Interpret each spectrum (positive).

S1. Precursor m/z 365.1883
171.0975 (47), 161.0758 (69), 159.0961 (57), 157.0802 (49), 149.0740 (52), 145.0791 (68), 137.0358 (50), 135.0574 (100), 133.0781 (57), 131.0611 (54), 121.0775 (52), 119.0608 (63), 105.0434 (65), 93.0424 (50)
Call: Low-mass fragments fit 119.0608 C7H7N2+. Retention 54 s.

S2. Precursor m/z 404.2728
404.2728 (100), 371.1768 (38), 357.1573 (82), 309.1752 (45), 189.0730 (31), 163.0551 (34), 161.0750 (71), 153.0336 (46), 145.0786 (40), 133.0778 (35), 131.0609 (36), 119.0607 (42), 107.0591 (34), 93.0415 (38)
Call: Low-mass fragments fit 119.0607 C7H7N2+. Retention 133 s.

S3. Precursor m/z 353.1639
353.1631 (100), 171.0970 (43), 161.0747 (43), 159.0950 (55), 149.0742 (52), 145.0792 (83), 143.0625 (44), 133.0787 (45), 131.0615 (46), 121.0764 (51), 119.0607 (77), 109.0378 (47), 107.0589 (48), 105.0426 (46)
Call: Low-mass fragments fit 119.0607 C7H7N2+. Retention 187 s.

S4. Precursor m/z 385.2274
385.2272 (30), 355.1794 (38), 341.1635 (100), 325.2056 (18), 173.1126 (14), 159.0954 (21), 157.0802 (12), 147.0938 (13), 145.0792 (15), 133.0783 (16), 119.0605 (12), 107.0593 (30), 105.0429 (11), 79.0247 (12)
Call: Neutral losses: C2H4O2 to 325.2056. Low-mass fragments fit 119.0605 C7H7N2+. Retention 263 s.

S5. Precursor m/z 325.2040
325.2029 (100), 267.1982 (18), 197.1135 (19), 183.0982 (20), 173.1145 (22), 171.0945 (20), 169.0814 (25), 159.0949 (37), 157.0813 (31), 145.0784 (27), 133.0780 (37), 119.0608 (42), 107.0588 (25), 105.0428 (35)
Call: Low-mass fragments fit 119.0608 C7H7N2+. Retention 306 s.

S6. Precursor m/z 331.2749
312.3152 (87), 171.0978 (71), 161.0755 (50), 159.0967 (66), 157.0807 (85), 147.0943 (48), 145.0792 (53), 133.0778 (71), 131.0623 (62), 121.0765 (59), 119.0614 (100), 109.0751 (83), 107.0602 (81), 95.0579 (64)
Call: Low-mass fragments fit 107.0602 C6H7N2+. Retention 345 s.

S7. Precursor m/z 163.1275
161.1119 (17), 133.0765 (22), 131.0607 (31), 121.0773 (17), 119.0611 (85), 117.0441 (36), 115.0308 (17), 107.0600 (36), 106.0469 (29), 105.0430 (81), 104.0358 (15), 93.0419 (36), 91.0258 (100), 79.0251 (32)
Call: Unknown. Retention 413 s.

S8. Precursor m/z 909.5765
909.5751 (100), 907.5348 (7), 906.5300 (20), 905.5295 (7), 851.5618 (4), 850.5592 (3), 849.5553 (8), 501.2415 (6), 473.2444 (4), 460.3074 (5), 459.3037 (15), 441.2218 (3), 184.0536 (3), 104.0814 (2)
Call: Neutral losses: C2H4O2 to 849.5553. Low-mass fragments fit 104.0814 C3H10N3O+. Retention 476 s.

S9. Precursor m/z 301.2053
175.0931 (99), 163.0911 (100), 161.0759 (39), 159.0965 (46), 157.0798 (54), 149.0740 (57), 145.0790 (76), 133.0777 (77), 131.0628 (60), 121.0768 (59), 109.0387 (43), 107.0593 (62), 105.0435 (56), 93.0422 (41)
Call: No annotation. Retention 506 s.

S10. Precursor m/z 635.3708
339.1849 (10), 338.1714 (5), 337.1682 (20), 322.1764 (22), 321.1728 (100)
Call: Ranked ion formulas (unconfirmed): C37H51N2O7+, score 0.16. Retention 518 s.

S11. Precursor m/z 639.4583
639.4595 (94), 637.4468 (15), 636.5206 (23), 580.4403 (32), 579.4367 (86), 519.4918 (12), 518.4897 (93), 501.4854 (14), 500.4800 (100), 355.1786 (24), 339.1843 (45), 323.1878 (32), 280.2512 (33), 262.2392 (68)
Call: Neutral losses: C2H4O2 to 579.4367. Retention 575 s.

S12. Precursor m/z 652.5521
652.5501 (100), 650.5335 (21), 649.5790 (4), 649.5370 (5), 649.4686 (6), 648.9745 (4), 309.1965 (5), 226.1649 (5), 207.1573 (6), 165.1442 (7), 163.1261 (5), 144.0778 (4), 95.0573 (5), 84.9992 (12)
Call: Best ion formula, uncertain: C39H74NO6+. Retention 672 s.

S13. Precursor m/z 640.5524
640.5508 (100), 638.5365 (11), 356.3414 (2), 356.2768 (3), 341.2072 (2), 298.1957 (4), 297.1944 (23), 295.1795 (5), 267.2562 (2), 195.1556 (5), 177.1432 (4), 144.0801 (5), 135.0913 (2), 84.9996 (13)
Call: Low-mass fragments fit 135.0913 C8H11N2+. Retention 724 s.

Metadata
Sample origin: Sarcophyton glaucum
MS platform: maXis
Preparation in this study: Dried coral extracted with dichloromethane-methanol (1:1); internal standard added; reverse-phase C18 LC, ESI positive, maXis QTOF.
Sample metadata: extract: dichloromethane-methanol (1:1); genotype: clade D; method: C18 reverse phase, ESI positive, maXis; latitude and longitude as deposited: 7.21 N, 134.38 E; material: soft coral tissue, dried
Title: Sarcophyton coral samples from Palau
